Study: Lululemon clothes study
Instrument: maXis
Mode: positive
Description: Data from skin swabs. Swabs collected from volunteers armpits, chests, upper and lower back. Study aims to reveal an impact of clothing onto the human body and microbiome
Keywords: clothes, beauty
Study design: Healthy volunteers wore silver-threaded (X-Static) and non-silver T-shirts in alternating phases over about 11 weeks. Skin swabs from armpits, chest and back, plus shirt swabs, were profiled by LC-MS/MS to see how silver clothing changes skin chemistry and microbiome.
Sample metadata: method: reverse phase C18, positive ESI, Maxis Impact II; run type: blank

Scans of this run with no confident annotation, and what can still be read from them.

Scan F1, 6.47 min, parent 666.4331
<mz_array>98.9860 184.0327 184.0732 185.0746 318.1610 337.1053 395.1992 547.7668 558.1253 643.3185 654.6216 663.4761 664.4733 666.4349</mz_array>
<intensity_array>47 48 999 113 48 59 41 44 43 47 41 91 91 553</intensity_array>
<ann>"H4O4P+" "" "C5H15NO4P+" "" "" "" "" "" "" "" "" "" "" "precursor"</ann>
Which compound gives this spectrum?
Tentative composition C33H65NO10P+.

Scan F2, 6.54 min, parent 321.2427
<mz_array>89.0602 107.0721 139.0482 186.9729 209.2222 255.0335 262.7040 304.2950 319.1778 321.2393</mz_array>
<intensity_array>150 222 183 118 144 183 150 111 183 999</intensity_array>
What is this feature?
Tentative composition C18H34NaO3+. Another ion of the same compound would help confirm this.

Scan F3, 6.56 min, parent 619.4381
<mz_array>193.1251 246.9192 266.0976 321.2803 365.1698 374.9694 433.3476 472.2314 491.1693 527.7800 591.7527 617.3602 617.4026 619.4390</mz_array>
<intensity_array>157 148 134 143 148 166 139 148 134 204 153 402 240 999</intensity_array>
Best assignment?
Tentative composition C31H64NaO10+. Another ion of the same compound would help confirm this.
